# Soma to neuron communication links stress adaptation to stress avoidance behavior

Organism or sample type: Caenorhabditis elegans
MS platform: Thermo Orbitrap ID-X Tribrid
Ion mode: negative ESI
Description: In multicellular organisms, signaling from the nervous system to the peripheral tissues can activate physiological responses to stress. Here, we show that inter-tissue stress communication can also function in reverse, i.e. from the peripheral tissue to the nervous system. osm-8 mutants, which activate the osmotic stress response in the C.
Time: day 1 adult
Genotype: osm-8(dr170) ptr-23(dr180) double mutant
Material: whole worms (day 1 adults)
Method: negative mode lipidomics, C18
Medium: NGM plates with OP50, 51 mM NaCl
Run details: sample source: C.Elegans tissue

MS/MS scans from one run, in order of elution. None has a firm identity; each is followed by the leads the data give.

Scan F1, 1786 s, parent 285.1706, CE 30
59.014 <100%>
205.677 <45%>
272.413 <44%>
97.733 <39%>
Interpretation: The ion is C15H25O5-. This scan alone may not settle the call. The spectrum may be mixed.

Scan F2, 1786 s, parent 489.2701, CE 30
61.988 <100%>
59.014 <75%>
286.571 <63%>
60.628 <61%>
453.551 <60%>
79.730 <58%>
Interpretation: Ion formula probably C24H41O10-. This ion alone may not settle the call. Some main peaks are unassigned, so the spectrum may be mixed. The spectrum may be mixed.

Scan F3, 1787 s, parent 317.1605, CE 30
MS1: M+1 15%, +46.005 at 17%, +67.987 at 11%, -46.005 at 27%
59.014 <100%> [C2H3O2-]
99.045 <36%> [C5H7O2-]
235.974 <29%>
234.976 <25%>
87.009 <22%> [C3H3O3-]
317.160 <18%> [C15H25O7- precursor]
57.035 <15%> [C3H5O-]
141.017 <12%>
113.061 <12%> [C6H9O2-]
257.140 <9%> [C13H21O5- loss of C2H4O2]
Interpretation: Ion formula probably C15H25O7-.

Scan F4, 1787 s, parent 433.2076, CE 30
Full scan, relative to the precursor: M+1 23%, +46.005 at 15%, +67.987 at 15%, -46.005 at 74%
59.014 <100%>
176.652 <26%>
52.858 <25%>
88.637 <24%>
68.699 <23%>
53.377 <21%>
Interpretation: The ion is C20H33O10-. This scan alone may not settle the call. Some main peaks are unassigned, so the spectrum may be mixed.

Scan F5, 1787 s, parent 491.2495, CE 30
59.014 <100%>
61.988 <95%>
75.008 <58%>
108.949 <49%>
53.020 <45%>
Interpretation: Ion formula probably C23H39O11-. This scan alone may not settle the call. Some main peaks are unassigned, so the spectrum may be mixed. The spectrum may be mixed.

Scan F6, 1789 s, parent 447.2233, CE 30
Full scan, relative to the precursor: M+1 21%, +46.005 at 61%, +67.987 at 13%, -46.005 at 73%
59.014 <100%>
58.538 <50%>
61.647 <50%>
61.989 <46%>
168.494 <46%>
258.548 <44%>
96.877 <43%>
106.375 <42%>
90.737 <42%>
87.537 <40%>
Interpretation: Ion formula probably C21H35O10-. Some main peaks are unassigned, so the spectrum may be mixed.

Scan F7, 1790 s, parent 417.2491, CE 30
59.014 <100%> [C2H3O2-]
288.043 <18%>
Interpretation: Ion formula probably C21H37O8-. This scan alone may not settle the call. The spectrum may be mixed.

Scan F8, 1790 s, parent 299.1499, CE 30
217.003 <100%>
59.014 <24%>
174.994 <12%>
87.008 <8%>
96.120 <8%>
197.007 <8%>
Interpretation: Ion formula probably C15H23O6-. This ion alone may not settle the call. Some main peaks are unassigned, so the spectrum may be mixed. The spectrum may be mixed.

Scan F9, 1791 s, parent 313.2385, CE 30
59.014 <100%> [C2H3O2-]
313.239 <46%> [C18H33O4- precursor]
175.189 <23%>
83.014 <22%> [C4H3O2-]
237.301 <21%>
149.140 <19%>
Interpretation: Ion formula probably C18H33O4-. The spectrum may be mixed.

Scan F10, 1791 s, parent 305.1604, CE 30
59.014 <100%> [C2H3O2-]
141.017 <73%>
113.061 <23%> [C6H9O2-]
291.819 <17%>
Interpretation: Ion formula probably C14H25O7-. This scan alone may not settle the call. The spectrum may be mixed.

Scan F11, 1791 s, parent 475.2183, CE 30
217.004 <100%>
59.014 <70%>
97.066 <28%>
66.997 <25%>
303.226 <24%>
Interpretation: Ion formula probably C22H35O11-. This ion alone may not settle the call. Some main peaks are unassigned, so the spectrum may be mixed. The spectrum may be mixed.

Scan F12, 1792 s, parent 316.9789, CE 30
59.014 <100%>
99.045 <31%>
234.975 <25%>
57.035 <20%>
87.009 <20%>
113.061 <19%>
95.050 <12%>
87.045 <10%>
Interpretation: Reads as salt cluster ion (C2H11O9Na6-). The spectrum may be mixed.

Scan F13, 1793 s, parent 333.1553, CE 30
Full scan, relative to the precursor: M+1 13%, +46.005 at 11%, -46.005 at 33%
59.014 <100%> [C2H3O2-]
113.061 <34%> [C6H9O2-]
87.009 <31%> [C3H3O3-]
143.071 <29%> [C7H11O3-]
Interpretation: Ion formula probably C15H25O8-.

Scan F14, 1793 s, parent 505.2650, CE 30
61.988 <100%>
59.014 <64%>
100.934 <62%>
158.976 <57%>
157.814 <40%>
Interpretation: Ion formula probably C24H41O11-. This ion alone may not settle the call. Some main peaks are unassigned, so the spectrum may be mixed. The spectrum may be mixed.

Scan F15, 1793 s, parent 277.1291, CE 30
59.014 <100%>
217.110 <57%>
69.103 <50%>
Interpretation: The ion is C12H21O7-. The spectrum may be mixed.

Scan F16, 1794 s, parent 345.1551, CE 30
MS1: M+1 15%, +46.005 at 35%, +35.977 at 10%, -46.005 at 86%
59.014 <100%> [C2H3O2-]
345.154 <37%> [C16H25O8- precursor]
87.009 <23%> [C3H3O3-]
76.075 <22%>
264.908 <19%>
327.019 <18%>
Interpretation: Ion formula probably C16H25O8-.

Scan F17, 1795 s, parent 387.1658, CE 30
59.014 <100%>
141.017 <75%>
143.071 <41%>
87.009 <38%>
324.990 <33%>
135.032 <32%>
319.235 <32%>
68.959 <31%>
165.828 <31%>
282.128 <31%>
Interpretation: Ion formula probably C18H27O9-. This scan alone may not settle the call. Some main peaks are unassigned, so the spectrum may be mixed. The spectrum may be mixed.

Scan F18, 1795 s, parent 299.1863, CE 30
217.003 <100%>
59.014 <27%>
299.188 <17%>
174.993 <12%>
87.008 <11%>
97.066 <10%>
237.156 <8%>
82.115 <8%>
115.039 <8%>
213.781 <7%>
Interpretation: Ion formula probably C16H27O5-. This ion alone may not settle the call. Some main peaks are unassigned, so the spectrum may be mixed. The spectrum may be mixed.

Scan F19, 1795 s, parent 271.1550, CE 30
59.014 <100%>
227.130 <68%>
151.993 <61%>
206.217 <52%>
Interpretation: The ion is C14H23O5-. The spectrum may be mixed.

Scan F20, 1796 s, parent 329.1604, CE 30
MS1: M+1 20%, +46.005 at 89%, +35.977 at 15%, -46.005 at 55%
59.014 <100%> [C2H3O2-]
329.162 <98%> [C16H25O7- precursor]
85.457 <25%>
246.854 <25%>
Interpretation: The ion is C16H25O7-. This scan alone may not settle the call.

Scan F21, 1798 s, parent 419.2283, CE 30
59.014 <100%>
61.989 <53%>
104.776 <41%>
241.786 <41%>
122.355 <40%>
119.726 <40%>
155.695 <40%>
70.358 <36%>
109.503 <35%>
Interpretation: Ion formula probably C20H35O9-. Some main peaks are unassigned, so the spectrum may be mixed. The spectrum may be mixed.

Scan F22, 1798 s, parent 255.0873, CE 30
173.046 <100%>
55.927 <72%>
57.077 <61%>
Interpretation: Ion formula probably C12H15O6-. The spectrum may be mixed.

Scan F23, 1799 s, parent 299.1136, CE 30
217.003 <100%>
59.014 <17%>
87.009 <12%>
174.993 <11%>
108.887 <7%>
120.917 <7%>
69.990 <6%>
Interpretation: Ion formula probably C14H19O7-. This ion alone may not settle the call. Some main peaks are unassigned, so the spectrum may be mixed. The spectrum may be mixed.

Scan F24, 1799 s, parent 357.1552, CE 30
59.014 <100%> [C2H3O2-]
110.503 <37%>
277.220 <33%>
Interpretation: The ion is C17H25O8-. This scan alone may not settle the call. The spectrum may be mixed.

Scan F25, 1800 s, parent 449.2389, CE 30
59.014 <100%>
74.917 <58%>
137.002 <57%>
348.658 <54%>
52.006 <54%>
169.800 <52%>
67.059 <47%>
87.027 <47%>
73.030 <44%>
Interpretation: Ion formula probably C21H37O10-. This ion alone may not settle the call. Some main peaks are unassigned, so the spectrum may be mixed. The spectrum may be mixed.

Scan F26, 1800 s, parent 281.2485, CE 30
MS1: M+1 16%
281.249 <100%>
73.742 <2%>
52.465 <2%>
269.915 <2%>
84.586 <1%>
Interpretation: Ion formula probably C18H33O2-. This ion alone may not settle the call.
